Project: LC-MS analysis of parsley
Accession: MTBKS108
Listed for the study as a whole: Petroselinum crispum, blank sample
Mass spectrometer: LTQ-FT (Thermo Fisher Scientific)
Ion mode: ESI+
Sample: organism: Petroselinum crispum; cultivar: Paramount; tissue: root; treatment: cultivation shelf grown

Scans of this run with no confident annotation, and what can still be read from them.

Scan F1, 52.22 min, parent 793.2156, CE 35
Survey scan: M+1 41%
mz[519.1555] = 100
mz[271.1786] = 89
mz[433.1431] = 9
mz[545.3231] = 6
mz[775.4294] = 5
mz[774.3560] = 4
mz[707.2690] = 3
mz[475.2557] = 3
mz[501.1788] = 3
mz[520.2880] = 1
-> Ion formula probably C34H42NaO20+. A better scan would help confirm this.

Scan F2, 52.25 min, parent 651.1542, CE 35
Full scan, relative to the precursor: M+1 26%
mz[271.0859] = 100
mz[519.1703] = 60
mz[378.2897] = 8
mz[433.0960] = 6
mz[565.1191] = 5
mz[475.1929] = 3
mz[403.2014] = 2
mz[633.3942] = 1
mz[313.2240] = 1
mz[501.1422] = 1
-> Composition C29H31O17+; not identified further. A better scan would help confirm this. Much of the strong signal is not assigned to this ion.

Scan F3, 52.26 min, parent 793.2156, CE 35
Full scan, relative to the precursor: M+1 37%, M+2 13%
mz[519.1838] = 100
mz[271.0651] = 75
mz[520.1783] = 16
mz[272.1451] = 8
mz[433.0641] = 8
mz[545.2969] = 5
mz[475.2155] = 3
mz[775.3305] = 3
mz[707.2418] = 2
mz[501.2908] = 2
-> Ion formula probably C34H42NaO20+. A better scan would help confirm this.
Annotated peaks: m/z 271.0651 C8H15O10+

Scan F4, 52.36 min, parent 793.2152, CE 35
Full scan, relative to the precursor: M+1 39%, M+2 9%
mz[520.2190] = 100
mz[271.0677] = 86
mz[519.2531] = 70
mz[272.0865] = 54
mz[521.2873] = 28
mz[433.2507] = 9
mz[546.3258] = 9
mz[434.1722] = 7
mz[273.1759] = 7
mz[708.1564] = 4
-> Ion formula probably C34H42NaO20+. A better scan would help confirm this.

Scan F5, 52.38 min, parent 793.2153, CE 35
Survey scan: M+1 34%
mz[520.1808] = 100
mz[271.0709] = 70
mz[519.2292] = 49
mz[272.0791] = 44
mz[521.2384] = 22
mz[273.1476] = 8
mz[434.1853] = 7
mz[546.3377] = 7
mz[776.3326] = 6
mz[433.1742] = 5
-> Ion formula probably C34H42NaO20+. A better scan would help confirm this.

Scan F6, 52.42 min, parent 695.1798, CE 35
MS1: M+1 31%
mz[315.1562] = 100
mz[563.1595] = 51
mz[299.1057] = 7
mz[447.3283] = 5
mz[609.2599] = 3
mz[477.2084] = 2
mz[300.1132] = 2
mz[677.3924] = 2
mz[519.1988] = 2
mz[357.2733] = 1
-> Formula candidates: C29H36NaO18+ 0.77. If right, neutral C29H36O18, [M+Na]+.

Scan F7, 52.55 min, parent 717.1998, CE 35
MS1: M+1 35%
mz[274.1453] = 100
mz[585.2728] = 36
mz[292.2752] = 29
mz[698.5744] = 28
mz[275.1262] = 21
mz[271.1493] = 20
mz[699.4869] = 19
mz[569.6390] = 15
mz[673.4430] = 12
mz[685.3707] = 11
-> Not annotated.

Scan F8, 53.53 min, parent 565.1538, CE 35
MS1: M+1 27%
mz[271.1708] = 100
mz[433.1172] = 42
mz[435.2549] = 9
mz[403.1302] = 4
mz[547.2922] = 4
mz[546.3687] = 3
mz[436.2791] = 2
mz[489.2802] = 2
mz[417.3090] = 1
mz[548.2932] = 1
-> Ion formula probably C26H29O14+. A better scan would help confirm this.

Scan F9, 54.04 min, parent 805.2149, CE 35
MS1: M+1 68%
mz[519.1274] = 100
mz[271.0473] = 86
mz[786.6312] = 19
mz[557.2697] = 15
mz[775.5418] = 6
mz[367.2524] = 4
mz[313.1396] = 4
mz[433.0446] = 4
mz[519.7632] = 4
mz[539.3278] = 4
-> Ion formula probably C35H42NaO20+.

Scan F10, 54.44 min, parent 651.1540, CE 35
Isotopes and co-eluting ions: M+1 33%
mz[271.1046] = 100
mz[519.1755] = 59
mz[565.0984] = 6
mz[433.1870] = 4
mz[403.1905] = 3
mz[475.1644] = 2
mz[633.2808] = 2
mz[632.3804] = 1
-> Composition C29H31O17+; not identified further. A better scan would help confirm this.

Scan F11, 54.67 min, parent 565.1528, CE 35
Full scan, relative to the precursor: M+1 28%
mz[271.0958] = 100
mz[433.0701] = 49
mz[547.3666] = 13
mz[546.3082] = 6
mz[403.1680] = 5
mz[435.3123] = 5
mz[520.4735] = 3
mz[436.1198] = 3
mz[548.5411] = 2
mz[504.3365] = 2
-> Formula candidates: C30H29O9S+ 0.40.

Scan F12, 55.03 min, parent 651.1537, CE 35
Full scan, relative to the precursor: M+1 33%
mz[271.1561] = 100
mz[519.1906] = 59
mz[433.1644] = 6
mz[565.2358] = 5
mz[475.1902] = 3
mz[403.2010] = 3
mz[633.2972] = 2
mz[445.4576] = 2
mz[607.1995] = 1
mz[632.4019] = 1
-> Composition C29H31O17+; not identified further. A better scan would help confirm this.

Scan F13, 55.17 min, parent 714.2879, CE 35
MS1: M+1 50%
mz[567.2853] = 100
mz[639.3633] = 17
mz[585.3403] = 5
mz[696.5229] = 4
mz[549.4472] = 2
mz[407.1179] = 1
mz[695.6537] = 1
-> Formula candidates: C35H49KNO12+ 0.19.

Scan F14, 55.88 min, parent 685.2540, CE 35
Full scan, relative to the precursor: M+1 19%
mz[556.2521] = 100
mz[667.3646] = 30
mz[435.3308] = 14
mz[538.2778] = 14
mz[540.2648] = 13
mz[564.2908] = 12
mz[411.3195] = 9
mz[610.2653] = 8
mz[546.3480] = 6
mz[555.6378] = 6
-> Formula candidates: C23H50N4O13PS2+ 0.15.

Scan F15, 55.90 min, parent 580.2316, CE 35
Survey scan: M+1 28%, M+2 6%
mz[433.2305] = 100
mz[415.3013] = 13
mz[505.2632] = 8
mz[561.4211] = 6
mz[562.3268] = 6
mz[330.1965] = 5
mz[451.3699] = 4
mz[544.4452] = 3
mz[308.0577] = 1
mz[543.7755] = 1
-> Formula candidates: C30H38F2KN3O2P+ 0.11.

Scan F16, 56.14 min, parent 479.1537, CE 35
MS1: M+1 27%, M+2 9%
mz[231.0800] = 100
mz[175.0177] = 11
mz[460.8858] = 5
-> Ion formula probably C23H27O11+. A better scan would help confirm this.
Annotated peaks: m/z 231.0800 C17H11O+

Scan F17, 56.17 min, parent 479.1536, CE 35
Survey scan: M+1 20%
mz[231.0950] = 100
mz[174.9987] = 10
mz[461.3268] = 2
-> Ion formula probably C23H27O11+. A better scan would help confirm this. Much of the strong signal is not assigned to this ion.

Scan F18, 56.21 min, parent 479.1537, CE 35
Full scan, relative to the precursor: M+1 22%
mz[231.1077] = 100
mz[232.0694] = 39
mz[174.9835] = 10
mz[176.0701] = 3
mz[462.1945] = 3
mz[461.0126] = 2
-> Ion formula probably C23H27O11+. A better scan would help confirm this. Much of the strong signal is not assigned to this ion.

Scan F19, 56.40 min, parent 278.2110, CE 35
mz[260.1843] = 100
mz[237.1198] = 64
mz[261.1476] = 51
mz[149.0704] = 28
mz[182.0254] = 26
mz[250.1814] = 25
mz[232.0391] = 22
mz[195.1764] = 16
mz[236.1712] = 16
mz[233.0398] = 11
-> Ion formula probably C17H28NO2+. Much of the strong signal is not assigned to this ion.

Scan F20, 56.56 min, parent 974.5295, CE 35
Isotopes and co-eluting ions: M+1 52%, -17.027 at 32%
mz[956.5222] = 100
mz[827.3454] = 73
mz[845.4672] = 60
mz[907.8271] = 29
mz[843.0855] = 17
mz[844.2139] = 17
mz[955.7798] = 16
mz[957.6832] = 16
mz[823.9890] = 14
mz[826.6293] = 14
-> Ion formula probably C48H80NO19+. A better scan would help confirm this. Much of the strong signal is not assigned to this ion.

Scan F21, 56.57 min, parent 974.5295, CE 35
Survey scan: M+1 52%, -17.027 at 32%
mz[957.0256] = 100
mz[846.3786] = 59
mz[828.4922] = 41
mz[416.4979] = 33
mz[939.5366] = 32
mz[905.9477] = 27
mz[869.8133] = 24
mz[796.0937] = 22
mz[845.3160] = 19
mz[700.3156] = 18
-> Ion formula probably C48H80NO19+. A better scan would help confirm this. Much of the strong signal is not assigned to this ion.

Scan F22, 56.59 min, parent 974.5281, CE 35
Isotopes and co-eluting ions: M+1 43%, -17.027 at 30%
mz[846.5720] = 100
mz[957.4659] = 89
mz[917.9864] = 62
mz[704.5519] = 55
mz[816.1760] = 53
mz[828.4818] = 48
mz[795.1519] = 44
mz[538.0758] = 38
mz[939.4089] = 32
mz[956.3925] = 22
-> Ion formula probably C48H80NO19+. A better scan would help confirm this. Much of the strong signal is not assigned to this ion.

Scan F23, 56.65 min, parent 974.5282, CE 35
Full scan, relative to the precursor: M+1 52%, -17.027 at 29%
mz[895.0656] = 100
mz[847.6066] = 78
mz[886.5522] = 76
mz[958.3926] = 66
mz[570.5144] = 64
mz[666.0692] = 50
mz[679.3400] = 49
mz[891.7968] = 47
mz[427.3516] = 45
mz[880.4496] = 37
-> Ion formula probably C48H80NO19+. A better scan would help confirm this. Much of the strong signal is not assigned to this ion.

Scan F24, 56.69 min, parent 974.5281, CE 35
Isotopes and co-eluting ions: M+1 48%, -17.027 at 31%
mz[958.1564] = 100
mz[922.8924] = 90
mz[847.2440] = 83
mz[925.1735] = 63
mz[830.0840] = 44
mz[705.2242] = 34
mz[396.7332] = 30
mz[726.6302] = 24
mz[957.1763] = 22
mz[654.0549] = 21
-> Ion formula probably C48H80NO19+. A better scan would help confirm this. Much of the strong signal is not assigned to this ion.

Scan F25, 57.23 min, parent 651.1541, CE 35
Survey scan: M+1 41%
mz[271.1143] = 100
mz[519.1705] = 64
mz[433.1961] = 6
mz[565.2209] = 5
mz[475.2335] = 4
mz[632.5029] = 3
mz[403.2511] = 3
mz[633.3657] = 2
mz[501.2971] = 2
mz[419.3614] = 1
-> Composition C29H31O17+; not identified further. A better scan would help confirm this.

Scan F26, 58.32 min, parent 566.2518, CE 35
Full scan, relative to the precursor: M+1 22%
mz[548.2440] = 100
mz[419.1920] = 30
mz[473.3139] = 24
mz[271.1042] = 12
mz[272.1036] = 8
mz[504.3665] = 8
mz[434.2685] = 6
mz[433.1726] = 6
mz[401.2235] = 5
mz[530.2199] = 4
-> Formula candidates: C27H40N3O8S+ 0.09.

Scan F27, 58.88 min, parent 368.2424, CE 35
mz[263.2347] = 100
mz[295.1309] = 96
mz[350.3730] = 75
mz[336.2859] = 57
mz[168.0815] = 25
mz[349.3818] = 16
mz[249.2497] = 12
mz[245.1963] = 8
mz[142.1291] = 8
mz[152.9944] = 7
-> Ion formula probably C20H34NO5+. A better scan would help confirm this. Much of the strong signal is not assigned to this ion. The spectrum may be mixed.

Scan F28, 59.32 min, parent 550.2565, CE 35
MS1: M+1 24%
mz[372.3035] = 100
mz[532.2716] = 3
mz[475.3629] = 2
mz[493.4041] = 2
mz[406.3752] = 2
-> Formula candidates: C28H41NO8P+ 0.12.

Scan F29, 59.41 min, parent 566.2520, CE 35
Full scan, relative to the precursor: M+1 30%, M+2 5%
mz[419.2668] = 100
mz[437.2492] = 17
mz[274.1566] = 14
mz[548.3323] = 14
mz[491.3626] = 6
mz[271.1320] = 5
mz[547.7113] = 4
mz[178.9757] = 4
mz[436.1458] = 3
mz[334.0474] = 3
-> Formula candidates: C27H40N3O8S+ 0.11.

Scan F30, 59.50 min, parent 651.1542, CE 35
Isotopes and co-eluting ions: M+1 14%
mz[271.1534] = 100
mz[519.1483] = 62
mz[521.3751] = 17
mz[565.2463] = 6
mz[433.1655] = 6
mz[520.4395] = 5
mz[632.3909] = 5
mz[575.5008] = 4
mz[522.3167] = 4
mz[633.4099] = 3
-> Composition C29H31O17+; not identified further. A better scan would help confirm this.
Annotated peaks: m/z 271.1534 C14H23O5+ | m/z 433.1655 C26H25O6+ | m/z 519.1483 C25H27O12+

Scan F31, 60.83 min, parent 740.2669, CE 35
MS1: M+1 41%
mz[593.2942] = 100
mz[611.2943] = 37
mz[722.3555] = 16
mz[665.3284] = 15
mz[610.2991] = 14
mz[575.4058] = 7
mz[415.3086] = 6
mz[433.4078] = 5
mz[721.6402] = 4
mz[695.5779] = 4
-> Formula candidates: C37H46N3O9S2+ 0.18.

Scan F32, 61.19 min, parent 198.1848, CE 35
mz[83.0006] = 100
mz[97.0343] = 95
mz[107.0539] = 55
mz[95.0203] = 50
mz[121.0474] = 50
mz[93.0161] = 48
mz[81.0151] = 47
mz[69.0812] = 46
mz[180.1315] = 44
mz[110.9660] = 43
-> Not annotated.

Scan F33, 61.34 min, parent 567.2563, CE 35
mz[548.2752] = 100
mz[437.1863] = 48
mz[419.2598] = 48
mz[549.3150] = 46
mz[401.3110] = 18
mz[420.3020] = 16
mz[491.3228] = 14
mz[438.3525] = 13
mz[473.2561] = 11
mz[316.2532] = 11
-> Ion formula probably C30H40NaO9+. Much of the strong signal is not assigned to this ion.

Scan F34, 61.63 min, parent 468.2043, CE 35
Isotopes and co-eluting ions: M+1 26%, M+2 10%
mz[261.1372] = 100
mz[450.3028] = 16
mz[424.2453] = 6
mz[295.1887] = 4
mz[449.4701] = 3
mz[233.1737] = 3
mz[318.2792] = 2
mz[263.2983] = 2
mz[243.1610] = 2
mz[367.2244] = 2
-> Formula candidates: C26H31ClN3O3+ 0.17.
